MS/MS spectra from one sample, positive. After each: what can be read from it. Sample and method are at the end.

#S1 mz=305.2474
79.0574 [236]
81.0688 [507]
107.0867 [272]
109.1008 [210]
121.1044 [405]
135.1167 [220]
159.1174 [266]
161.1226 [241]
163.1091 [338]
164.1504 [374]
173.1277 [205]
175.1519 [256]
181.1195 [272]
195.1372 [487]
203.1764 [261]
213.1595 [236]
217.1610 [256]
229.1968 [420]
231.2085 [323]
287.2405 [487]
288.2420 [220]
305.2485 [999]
Low-mass fragments fit 135.1167 C10H15+, 109.1008 C8H13+, 81.0688 C6H9+. No formula scored well. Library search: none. Observed at 6.6 min.

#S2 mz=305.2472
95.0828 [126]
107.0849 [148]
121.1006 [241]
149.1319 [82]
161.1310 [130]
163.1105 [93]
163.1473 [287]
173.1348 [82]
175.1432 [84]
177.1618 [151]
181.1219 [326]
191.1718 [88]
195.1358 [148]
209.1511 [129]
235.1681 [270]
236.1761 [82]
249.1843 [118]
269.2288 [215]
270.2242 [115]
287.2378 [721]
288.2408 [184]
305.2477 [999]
Ion C20H33O2+, likely [M+H]+ of C20H32O2; structure open. Observed at 6.5 min.
Peaks:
  305.2477 C20H33O2+ (precursor)
  249.1843 C16H25O2+ (C4H8 lost)
  236.1761 C15H24O2+•
  235.1681 C15H23O2+ (C5H10 lost)
  209.1511 C13H21O2+ (C7H12 lost)
  195.1358 C12H19O2+
  181.1219 C11H17O2+
  177.1618 C13H21+
  163.1473 C12H19+
  163.1105 C11H15O+
  161.1310 C12H17+
  149.1319 C11H17+
  121.1006 C9H13+
  107.0849 C8H11+

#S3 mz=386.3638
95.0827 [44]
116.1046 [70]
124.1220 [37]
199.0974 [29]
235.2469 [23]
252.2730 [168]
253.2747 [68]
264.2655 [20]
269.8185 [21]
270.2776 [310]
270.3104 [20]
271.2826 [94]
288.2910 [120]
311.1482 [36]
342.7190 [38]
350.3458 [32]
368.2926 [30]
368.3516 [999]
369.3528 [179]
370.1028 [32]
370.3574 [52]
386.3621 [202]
A weak lead: Cer 23:0;O2, C23H47NO3, [M+H]+. A better scan would help confirm this. Observed at 6.3 min.
Peaks:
  386.3621 C23H48NO3+ (precursor)
  368.3516 C23H46NO2+ (H2O lost)
  270.2776 C17H36NO+

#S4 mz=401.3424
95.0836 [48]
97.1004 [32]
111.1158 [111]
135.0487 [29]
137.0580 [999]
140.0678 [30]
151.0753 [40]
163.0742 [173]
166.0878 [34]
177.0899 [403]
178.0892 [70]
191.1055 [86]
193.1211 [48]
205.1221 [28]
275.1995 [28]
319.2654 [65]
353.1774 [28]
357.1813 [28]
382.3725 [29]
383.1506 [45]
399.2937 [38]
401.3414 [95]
Ion C27H45O2+, likely [M+H]+ of C27H44O2; structure open. A better scan would help confirm this. Observed at 6.8 min.
Structure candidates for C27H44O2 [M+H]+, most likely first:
  0.16 CC(=CCCC(C)CCCC1(C)CCc2cc(O)cc(C)c2O1)CCCC(C)C
  0.16 2,8-dimethyl-2-(4,8,12-trimethyltridecyl)chromen-6-ol, Cc1cc(O)cc2c1OC(C)(CCCC(C)CCCC(C)CCCC(C)C)C=C2
  0.08 CC(=CCCC1(C)CCc2cc(O)cc(C)c2O1)CCCC(C)CCCC(C)C
  0.05 CC(C)=CCCC(C)CCCC(C)CCCC1(C)CCc2cc(O)cc(C)c2O1
  0.04 2,8-dimethyl-2-(2,8,12-trimethyltridecyl)chromen-6-ol, Cc1cc(O)cc2c1OC(C)(CC(C)CCCCCC(C)CCCC(C)C)C=C2
  0.51 not listed
Peaks:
  401.3414 C27H45O2+ (precursor)
  193.1211 C12H17O2+
  191.1055 C12H15O2+
  177.0899 C11H13O2+
  163.0742 C10H11O2+
  137.0580 C8H9O2+
  111.1158 C8H15+

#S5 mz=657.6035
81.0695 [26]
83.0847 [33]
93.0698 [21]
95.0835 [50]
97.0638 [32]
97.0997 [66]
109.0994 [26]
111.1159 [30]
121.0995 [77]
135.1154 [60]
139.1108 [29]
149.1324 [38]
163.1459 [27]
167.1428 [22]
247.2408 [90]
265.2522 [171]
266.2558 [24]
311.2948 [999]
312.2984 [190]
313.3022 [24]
Composition C40H81O6+; not identified further. Observed at 6.9 min.

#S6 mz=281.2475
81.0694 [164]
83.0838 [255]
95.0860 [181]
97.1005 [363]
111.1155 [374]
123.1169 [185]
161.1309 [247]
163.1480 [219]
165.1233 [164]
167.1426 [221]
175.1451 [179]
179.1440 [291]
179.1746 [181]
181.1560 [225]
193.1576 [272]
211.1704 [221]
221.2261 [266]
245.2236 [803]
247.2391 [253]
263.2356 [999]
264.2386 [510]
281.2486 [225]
Composition C18H33O2+; not identified further. Observed at 6.5 min.

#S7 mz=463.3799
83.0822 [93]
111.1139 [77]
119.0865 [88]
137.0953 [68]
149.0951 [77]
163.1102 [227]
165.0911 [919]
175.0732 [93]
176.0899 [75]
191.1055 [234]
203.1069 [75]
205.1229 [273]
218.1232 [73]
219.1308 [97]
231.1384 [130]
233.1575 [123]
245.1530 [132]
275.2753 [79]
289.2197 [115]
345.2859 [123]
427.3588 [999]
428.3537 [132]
Composition C29H51O4+; not identified further. A better scan would help confirm this. Observed at 6.7 min.

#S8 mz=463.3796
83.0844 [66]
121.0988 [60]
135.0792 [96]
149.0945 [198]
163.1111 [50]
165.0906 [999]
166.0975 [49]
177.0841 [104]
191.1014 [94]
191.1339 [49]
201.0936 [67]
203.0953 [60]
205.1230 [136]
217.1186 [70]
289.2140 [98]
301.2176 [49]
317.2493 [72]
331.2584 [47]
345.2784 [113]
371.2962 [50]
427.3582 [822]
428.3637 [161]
Ion C29H51O4+, likely [M+H]+ of C29H50O4; structure open. A better scan would help confirm this. Observed at 6.7 min.
Peaks:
  345.2784 C23H37O2+
  289.2140 C19H29O2+
  165.0906 C10H13O2+
  163.1111 C11H15O+
  149.0945 C10H13O+
  135.0792 C9H11O+
  83.0844 C6H11+

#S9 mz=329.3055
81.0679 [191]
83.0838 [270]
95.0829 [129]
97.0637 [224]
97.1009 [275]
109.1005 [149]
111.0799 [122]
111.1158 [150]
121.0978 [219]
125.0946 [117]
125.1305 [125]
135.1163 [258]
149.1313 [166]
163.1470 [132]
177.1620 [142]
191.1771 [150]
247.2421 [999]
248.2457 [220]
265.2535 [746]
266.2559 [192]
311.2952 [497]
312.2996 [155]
Composition C20H41O3+; not identified further. Another ion of the same compound would help confirm this. Observed at 6.9 min.

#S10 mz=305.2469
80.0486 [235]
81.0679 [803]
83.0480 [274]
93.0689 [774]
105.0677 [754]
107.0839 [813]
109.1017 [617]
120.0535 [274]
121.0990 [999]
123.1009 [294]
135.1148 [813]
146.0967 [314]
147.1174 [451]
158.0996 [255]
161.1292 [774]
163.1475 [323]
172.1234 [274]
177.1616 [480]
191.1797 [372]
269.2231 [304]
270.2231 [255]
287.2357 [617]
Mass differences fit H2O to 287.2357, 2 H2O to 269.2231. Low-mass fragments fit 163.1475 C12H19+, 93.0689 C7H9+, 80.0486 C5H6N+. No formula scored well. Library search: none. Observed at 6.5 min.

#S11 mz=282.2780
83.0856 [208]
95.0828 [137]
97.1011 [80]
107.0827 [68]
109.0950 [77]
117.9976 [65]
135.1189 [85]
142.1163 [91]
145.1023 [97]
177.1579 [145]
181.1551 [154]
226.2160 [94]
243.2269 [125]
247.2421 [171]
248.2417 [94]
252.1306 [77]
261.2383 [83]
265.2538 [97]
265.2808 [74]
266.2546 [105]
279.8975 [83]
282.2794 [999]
Likely the lipid FA 18:1 amide (C18H35NO, [M+H]+). Observed at 6.4 min.

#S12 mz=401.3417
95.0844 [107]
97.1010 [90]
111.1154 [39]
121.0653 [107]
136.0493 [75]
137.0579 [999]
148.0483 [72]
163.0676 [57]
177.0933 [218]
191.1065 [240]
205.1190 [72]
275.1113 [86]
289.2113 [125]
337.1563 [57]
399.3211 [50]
Ion C27H45O2+, likely [M+H]+ of C27H44O2; structure open. Likely class: Prenol lipids. Observed at 6.9 min.
Structure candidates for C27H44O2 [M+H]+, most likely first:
  0.37 CC(=CCCC(C)CCCC1(C)CCc2cc(O)cc(C)c2O1)CCCC(C)C
  0.07 2,5,8-trimethyl-2-(4,8,11-trimethyldodecyl)chromen-6-ol, Cc1cc(O)c(C)c2c1OC(C)(CCCC(C)CCCC(C)CCC(C)C)C=C2
  0.05 C=C(CCCC(C)CCCC(C)CCCC(C)C)CCC1=CC(=O)C=C(C)C1=O
  0.04 2,8-dimethyl-2-(2,8,12-trimethyltridecyl)chromen-6-ol, Cc1cc(O)cc2c1OC(C)(CC(C)CCCCCC(C)CCCC(C)C)C=C2
  0.47 not listed
Peaks:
  191.1065 C12H15O2+
  137.0579 C8H9O2+
  97.1010 C7H13+
  95.0844 C7H11+

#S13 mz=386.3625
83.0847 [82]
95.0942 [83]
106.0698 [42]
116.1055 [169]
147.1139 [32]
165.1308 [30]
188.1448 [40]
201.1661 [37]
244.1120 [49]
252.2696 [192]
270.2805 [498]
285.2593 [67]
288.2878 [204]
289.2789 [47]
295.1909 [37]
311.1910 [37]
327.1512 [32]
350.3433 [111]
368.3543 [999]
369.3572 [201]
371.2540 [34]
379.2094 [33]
Composition C23H48NO3+; not identified further. Observed at 6.3 min.

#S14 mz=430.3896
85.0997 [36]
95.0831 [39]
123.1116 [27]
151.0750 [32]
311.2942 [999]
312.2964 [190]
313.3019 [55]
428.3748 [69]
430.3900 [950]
Formula candidates: C25H52NO4+, score 0.55. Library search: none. Observed at 6.0 min.

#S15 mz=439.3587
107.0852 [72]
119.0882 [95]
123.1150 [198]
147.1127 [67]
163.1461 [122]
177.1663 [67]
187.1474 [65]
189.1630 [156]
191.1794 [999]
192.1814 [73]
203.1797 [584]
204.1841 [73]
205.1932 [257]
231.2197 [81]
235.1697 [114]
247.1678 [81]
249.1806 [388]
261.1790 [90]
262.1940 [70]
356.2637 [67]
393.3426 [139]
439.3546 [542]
Composition C30H47O2+; not identified further. A better scan would help confirm this. Observed at 6.3 min.
Peaks:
  439.3546 C30H47O2+ (precursor)
  247.1678 C16H23O2+
  205.1932 C15H25+
  191.1794 C14H23+
  189.1630 C14H21+
  187.1474 C14H19+
  163.1461 C12H19+
  123.1150 C9H15+
  107.0852 C8H11+

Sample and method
Species: Homo sapiens
MS platform: maXis
Study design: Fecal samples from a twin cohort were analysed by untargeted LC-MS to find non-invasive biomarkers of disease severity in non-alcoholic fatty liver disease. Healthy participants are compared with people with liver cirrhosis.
Material: feces
Method: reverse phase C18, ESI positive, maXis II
Extract: methanol-water (1:1)
Clinical group: healthy
Dataset: twin study
Accession: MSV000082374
